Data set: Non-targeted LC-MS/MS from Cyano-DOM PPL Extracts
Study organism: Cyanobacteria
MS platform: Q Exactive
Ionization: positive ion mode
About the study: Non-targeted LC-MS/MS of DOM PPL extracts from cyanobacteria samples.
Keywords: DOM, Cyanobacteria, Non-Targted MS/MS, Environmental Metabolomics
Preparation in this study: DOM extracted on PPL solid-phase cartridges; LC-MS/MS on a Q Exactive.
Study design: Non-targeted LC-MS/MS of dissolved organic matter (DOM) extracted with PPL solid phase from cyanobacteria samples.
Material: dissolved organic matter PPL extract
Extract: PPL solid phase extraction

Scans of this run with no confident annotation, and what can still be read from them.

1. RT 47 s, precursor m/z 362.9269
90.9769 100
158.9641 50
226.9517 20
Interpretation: Reads as inorganic or metal-containing ion. Confidence 0.80.

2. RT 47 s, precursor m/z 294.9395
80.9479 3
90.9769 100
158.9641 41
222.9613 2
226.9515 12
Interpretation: Reads as inorganic or metal-containing ion. Confidence 0.80.

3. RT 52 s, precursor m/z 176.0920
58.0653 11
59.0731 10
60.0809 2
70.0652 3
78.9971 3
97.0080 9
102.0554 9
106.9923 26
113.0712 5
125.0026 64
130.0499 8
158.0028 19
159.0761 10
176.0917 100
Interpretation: Ion formula probably C7H14NO4+.

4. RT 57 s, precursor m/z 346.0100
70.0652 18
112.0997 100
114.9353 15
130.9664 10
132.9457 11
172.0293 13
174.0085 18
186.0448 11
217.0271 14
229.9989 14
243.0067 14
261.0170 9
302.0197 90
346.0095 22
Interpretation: Reads as iron adduct ion (FeC10H14N2O8+). Confidence 0.72.

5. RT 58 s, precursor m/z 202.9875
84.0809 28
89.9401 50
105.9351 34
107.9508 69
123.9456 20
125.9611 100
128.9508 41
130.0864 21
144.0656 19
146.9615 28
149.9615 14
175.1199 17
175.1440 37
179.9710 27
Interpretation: Reads as inorganic or metal-containing ion. Confidence 0.80.

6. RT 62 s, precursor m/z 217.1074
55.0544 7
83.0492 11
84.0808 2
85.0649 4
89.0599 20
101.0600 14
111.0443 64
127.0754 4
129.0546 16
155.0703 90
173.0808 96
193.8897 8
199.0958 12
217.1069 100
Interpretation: [M+H]+ of C10H16O5; a weak lead is Lactone G (AA-DEG), O=C1CCCCC(=O)OCCOCCO1 or something close to it. Confidence 0.62.
Possible structures for C10H16O5 [M+H]+ (probability): Lactone G (AA-DEG), O=C1CCCCC(=O)OCCOCCO1 (0.31); something else (0.69)
Annotated peaks: m/z 55.0544 C4H7+ (loss of C6H10O5); m/z 83.0492 C5H7O+ (loss of C5H10O4); m/z 85.0649 C5H9O+ (loss of C5H8O4); m/z 89.0599 C4H9O2+ (loss of C6H8O3); m/z 101.0600 C5H9O2+ (loss of C5H8O3); m/z 111.0443 C6H7O2+ (loss of C4H10O3); m/z 129.0546 C6H9O3+ (loss of C4H8O2); m/z 155.0703 C8H11O3+ (loss of C2H6O2); m/z 173.0808 C8H13O4+ (loss of C2H4O); m/z 199.0958 C10H15O4+ (loss of H2O); m/z 217.1069 C10H17O5+ (precursor)

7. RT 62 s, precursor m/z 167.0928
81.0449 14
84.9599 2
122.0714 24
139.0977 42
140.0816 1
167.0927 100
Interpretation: Tentatively 4-amino-5-formamidomethyl-2-methylpyrimidine, Cc1ncc(CNC=O)c(N)n1 (C7H10N4O, [M+H]+). Confidence 0.65.
Possible structures for C7H10N4O [M+H]+ (probability): 4-amino-5-formamidomethyl-2-methylpyrimidine, Cc1ncc(CNC=O)c(N)n1 (0.65); something else (0.35)
Annotated peaks: m/z 81.0449 C4H5N2+ (loss of C3H6N2O); m/z 122.0714 C6H8N3+ (loss of CH3NO); m/z 139.0977 C6H11N4+ (loss of CO); m/z 167.0927 C7H11N4O+ (precursor)

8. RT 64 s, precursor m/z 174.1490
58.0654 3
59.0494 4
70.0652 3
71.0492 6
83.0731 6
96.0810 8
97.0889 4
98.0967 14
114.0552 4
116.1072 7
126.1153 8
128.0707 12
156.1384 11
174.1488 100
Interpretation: C9H20NO2+; most likely C9H19NO2 as [M+H]+. No structure assigned. Confidence 0.72.
Annotated peaks: m/z 58.0654 C3H8N+ (loss of C6H12O2); m/z 59.0494 C3H7O+ (loss of C6H13NO); m/z 70.0652 C4H8N+ (loss of C5H12O2); m/z 71.0492 C4H7O+ (loss of C5H13NO); m/z 96.0810 C6H10N+ (loss of C3H10O2); m/z 98.0967 C6H12N+ (loss of C3H8O2); m/z 116.1072 C6H14NO+ (loss of C3H6O); m/z 156.1384 C9H18NO+ (loss of H2O); m/z 174.1488 C9H20NO2+ (precursor)
